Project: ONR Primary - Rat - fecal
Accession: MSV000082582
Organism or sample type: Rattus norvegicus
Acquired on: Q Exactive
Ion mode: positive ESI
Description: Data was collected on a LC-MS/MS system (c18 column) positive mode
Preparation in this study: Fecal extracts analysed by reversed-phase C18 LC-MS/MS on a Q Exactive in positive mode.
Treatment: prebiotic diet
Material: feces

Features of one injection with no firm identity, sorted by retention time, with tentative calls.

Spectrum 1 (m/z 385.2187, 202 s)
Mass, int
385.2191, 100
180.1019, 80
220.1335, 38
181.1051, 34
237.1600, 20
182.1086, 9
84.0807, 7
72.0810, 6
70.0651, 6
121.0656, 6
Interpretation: Small ions: 84.0807 C5H10N+, 72.0810 C4H10N+, 70.0651 C4H8N+.

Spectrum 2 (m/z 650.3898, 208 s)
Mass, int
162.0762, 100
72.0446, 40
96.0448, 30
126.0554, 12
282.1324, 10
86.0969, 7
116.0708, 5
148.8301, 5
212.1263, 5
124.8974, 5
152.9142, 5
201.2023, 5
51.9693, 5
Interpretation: Tentative formulas, best first: C35H56NO10+, score 0.51. Assuming C35H56NO10+: fragments: 282.1324 C14H20NO5+, 162.0762 C6H12NO4+.

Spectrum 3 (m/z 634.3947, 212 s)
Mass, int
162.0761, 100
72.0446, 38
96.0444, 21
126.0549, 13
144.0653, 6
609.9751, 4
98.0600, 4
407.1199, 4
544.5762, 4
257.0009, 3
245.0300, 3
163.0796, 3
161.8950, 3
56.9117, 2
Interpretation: Small ions: 144.0653 C6H10NO3+, 126.0549 C6H8NO2+, 96.0444 C5H6NO+, 72.0446 C3H6NO+. Tentative formulas, best first: C35H56NO9+, score 0.59.

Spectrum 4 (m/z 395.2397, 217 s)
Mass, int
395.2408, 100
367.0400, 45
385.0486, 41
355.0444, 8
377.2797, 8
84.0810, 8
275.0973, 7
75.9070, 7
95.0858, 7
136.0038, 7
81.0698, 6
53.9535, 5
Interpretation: Small ions: 95.0858 C7H11+, 84.0810 C5H10N+, 81.0698 C6H9+.

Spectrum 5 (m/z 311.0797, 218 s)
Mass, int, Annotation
156.0768, 100, C6H10N3O2+ (piece *Nc1cc(OC)nc(OC)n1)
311.0803, 86, C12H15N4O4S+ (precursor)
156.0113, 84, C6H6NO2S+ (piece *S(=O)(=O)c1ccc(N)cc1)
108.0443, 53, C6H6NO+
245.1031, 20, C12H13N4O2+ (H2O2S lost)
157.0807, 14, 
157.0149, 13, 
218.0230, 13, C6H8N3O4S+ (piece *S(=O)(=O)Nc1cc(OC)nc(OC)n1)
68.0498, 8, C4H6N+
155.0690, 7, 
92.0494, 7, C6H6N+ (piece *c1ccc(N)cc1)
109.0477, 7, 
246.1064, 7, 
154.0612, 5, C6H8N3O2+ (piece *Nc1cc(OC)nc(OC)n1)
173.0583, 4, 
158.0068, 4, 
230.0796, 4, 
127.0501, 4, 
Interpretation: [M+H]+ of C12H14N4O4S, probably Sulfadimethoxine, COc1cc(NS(=O)(=O)c2ccc(N)cc2)nc(OC)n1. Likely class: Benzene and substituted derivatives. Estimated probability 0.79.
Possible structures for C12H14N4O4S [M+H]+ (probability): Sulfadimethoxine, COc1cc(NS(=O)(=O)c2ccc(N)cc2)nc(OC)n1: 0.79; sulphamoprine, COc1cc(OC)nc(NS(=O)(=O)c2ccc(N)cc2)n1: 0.09; Sulfadoxine, COc1ncnc(NS(=O)(=O)c2ccc(N)cc2)c1OC: 0.05; none of these: 0.07

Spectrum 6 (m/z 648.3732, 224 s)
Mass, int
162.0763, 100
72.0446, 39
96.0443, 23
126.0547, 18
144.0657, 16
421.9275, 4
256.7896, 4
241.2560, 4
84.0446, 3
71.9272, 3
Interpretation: Small ions: 144.0657 C6H10NO3+, 96.0443 C5H6NO+, 72.0446 C3H6NO+. Tentative formulas, best first: C35H54NO10+, score 0.61.

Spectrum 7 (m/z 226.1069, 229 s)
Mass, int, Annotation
226.1076, 100, C11H16NO4+ (precursor)
126.0549, 78, C6H8NO2+
101.0597, 38, C5H9O2+
55.0547, 23, C4H7+
90.9767, 17, 
84.9597, 7, 
162.0069, 6, 
83.0493, 6, C5H7O+
51.9562, 4, 
56.9080, 3, 
Interpretation: Tentative composition C11H16NO4+. Estimated probability 0.63.
Possible structures for C11H15NO4 [M+H]+ (probability): 5-(3-hydroxy-2-methyl-4-oxo-1-pyridinyl)pentanoic acid, Cc1c(O)c(=O)ccn1CCCCC(=O)O: 0.35; none of these: 0.65

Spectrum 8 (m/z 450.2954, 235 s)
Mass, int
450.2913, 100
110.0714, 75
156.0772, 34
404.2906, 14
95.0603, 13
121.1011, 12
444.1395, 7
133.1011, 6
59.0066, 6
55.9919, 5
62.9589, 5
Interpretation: Precursor loses CH2O2 to 404.2906. Tentative formulas, best first: C24H40N3O5+, score 0.87. The first would be C24H39N3O5 as [M+H]+. Assuming C24H40N3O5+: peaks explained: 404.2906 C23H38N3O3+, 156.0772 C6H10N3O2+, 133.1011 C10H13+, 121.1011 C9H13+, 110.0714 C5H8N3+, 95.0603 C5H7N2+.

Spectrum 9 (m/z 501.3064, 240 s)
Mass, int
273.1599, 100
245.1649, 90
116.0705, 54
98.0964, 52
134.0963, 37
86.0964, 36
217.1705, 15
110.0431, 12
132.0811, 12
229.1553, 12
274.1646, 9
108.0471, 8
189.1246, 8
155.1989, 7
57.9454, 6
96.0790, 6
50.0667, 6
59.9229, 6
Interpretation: Small ions: 134.0963 C9H12N+, 132.0811 C9H10N+, 116.0705 C5H10NO2+, 98.0964 C6H12N+, 86.0964 C5H12N+. Tentative formulas, best first: C27H41N4O5+, score 0.13.

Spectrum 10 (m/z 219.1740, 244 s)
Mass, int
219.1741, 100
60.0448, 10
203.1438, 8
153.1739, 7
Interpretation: Tentative composition C15H23O+.

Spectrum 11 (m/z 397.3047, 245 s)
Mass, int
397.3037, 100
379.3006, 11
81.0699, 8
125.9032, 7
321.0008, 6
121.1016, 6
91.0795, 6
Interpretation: Tentative composition C22H41N2O4+.

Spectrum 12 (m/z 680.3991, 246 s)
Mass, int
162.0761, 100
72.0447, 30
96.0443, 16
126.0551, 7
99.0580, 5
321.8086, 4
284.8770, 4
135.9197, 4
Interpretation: Small ions: 126.0551 C6H8NO2+, 96.0443 C5H6NO+, 72.0447 C3H6NO+. Tentative formulas, best first: C36H58NO11+, score 0.54.

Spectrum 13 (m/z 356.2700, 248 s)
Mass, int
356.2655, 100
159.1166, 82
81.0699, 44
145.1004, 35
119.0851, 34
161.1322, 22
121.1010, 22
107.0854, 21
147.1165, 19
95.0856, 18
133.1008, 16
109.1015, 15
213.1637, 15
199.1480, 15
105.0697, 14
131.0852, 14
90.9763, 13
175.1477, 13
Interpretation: Small ions: 161.1322 C12H17+, 159.1166 C12H15+, 147.1165 C11H15+, 145.1004 C11H13+, 133.1008 C10H13+, 131.0852 C10H11+, 121.1010 C9H13+, 119.0851 C9H11+, 109.1015 C8H13+, 107.0854 C8H11+, 105.0697 C8H9+, 95.0856 C7H11+, 81.0699 C6H9+.

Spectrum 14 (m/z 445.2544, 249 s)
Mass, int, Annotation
403.2448, 100, C22H36NaO5+ (C2H2O lost)
404.2483, 52, 
445.2575, 34, C24H38NaO6+ (precursor)
75.0265, 7, 
90.0546, 7, 
142.1796, 6, 
220.2401, 6, 
50.0301, 5, 
133.8807, 5, 
148.1040, 5, 
67.0549, 5, C5H7+
51.0189, 4, 
Interpretation: Ion C24H38NaO6+, likely [M+Na]+ of C24H38O6; structure open. Estimated probability 0.85.

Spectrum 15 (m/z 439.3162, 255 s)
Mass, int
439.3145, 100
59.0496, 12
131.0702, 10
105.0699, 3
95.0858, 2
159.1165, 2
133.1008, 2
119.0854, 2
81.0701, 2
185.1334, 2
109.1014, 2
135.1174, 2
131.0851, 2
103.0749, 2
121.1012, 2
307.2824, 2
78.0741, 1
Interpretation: Small ions: 159.1165 C12H15+, 135.1174 C10H15+, 133.1008 C10H13+, 131.0851 C10H11+, 131.0702 C6H11O3+, 121.1012 C9H13+, 119.0854 C9H11+, 109.1014 C8H13+, 105.0699 C8H9+, 95.0858 C7H11+, 81.0701 C6H9+, 59.0496 C3H7O+.

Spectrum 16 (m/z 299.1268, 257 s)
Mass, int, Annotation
133.0648, 100, C9H9O+
107.0490, 65, C7H7O+ (piece *Cc1cccc(O)c1)
263.1066, 23, C18H15O2+ (2 H2O lost)
245.0969, 9, C18H13O+ (3 H2O lost)
197.1330, 8, C15H17+
143.0859, 7, C11H11+
253.1948, 6, 
299.1313, 6, C18H19O4+ (precursor)
223.8363, 6, 
133.1011, 5, C10H13+
Interpretation: [M+H]+ of C18H18O4, probably Enterolactone, O=C1OCC(Cc2cccc(O)c2)C1Cc1cccc(O)c1. Estimated probability 0.76.
Possible structures for C18H18O4 [M+H]+ (probability): Enterolactone, O=C1OCC(Cc2cccc(O)c2)C1Cc1cccc(O)c1: 0.76; none of these: 0.24

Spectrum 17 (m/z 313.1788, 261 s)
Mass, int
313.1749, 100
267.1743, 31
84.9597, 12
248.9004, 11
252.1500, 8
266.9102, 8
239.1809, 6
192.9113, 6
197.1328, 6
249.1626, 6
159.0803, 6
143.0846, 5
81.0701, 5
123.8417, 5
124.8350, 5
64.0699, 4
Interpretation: Precursor loses CH2O2 to 267.1743, CH2O2 + H2O to 249.1626. Small ions: 81.0701 C6H9+.

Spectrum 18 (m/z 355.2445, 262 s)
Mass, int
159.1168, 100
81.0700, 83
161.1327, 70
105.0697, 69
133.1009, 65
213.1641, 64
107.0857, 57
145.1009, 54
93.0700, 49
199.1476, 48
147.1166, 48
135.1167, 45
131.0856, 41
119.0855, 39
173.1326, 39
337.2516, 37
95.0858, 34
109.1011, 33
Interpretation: Small ions: 173.1326 C13H17+, 161.1327 C12H17+, 159.1168 C12H15+, 147.1166 C11H15+, 145.1009 C11H13+, 135.1167 C10H15+, 133.1009 C10H13+, 131.0856 C10H11+, 119.0855 C9H11+, 109.1011 C8H13+, 107.0857 C8H11+, 105.0697 C8H9+, 95.0858 C7H11+, 93.0700 C7H9+, 81.0700 C6H9+. Tentative formulas, best first: C24H35S+, score 0.10.

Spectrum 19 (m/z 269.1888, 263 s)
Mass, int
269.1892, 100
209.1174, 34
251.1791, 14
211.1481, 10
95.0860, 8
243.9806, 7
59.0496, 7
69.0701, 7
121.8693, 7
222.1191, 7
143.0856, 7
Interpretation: The ion is C19H25O+. A better scan would help confirm this.

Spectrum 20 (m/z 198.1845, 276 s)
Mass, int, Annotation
158.1540, 100, C9H20NO+ (C3H4 lost)
198.1851, 49, C12H24NO+ (precursor)
91.0543, 34, C7H7+
74.0967, 20, C4H12N+
115.9644, 12, 
102.0918, 11, C5H12NO+ (C7H12 lost)
100.0763, 3, 
116.9621, 3, 
157.1020, 3, 
143.0855, 3, 
167.8891, 2, 
Interpretation: Tentative composition C12H24NO+. Estimated probability 0.74.

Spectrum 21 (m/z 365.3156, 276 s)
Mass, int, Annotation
365.3166, 100, C22H41N2O2+ (precursor)
72.0811, 73, C4H10N+
348.2901, 70, C22H38NO2+ (NH3 lost)
70.0657, 14, C4H8N+
95.0856, 8, C7H11+
81.0703, 6, C6H9+
109.1014, 6, C8H13+
121.1014, 5, C9H13+
107.0861, 4, C8H11+
349.2969, 4, 
119.0859, 4, C9H11+
158.9666, 4, 
73.0654, 3, C4H9O+
188.0469, 3, 
310.8668, 3, 
55.0550, 3, 
Interpretation: A weak lead: FA 18:3;O amide of putrescine, C22H40N2O2, [M+H]+. Estimated probability 0.83.

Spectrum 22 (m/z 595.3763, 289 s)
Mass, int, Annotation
188.0704, 100, C11H10NO2+
180.1012, 56, C10H14NO2+
205.0970, 43, C11H13N2O2+
159.0916, 31, C10H11N2+
303.1685, 17, 
301.1053, 12, 
261.3248, 8, 
226.0616, 8, 
419.9283, 7, 
76.1083, 7, 
61.9602, 6, 
Interpretation: Tentatively Trp-CA, CC(CCC(=O)NC(Cc1c[nH]c2ccccc12)C(=O)O)C1CCC2C3C(O)CC4CC(O)CCC4(C)C3CC(O)C12C or a related isomer (C35H50N2O6, [M+H]+). A better scan would help confirm this. Estimated probability 0.64.
Possible structures for C35H50N2O6 [M+H]+ (probability): Trp-CA, CC(CCC(=O)NC(Cc1c[nH]c2ccccc12)C(=O)O)C1CCC2C3C(O)CC4CC(O)CCC4(C)C3CC(O)C12C: 0.17; none of these: 0.83

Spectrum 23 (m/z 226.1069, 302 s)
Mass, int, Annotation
91.0542, 100, C7H7+
90.9767, 24, 
126.0549, 22, C6H8NO2+
226.1057, 19, C11H16NO4+ (precursor)
101.0596, 8, C5H9O2+
148.0756, 8, C9H10NO+ (C2H6O3 lost)
181.1008, 7, 
55.0547, 6, C4H7+
92.0577, 5, 
162.0074, 3, 
84.9598, 2, 
158.9644, 2, 
116.0015, 2, 
103.0052, 1, 
107.0850, 1, 
52.8960, 1, 
Interpretation: Tentative composition C11H16NO4+. Estimated probability 0.73.

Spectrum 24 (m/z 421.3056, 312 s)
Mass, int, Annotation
114.0914, 100, C6H12NO+
403.2955, 79, C24H39N2O3+ (H2O lost)
263.0818, 33, 
131.1181, 31, C6H15N2O+
255.1735, 24, 
421.3089, 24, C24H41N2O4+ (precursor)
309.0874, 15, 
67.0547, 12, C5H7+
95.0857, 11, C7H11+
81.0702, 10, C6H9+
344.2604, 9, 
245.1896, 9, C17H25O+
281.0926, 8, 
332.2510, 8, 
175.1128, 8, 
70.0654, 8, C4H8N+
72.9638, 8, 
131.0857, 8, C10H11+
Interpretation: Ion C24H41N2O4+, likely [M+H]+ of C24H40N2O4; structure open. A better scan would help confirm this. Estimated probability 0.77.

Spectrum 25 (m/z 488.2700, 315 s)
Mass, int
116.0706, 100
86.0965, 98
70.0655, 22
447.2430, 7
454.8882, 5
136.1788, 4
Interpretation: Small ions: 116.0706 C5H10NO2+, 86.0965 C5H12N+, 70.0655 C4H8N+. Tentative formulas, best first: C20H42NO12+, score 0.70.
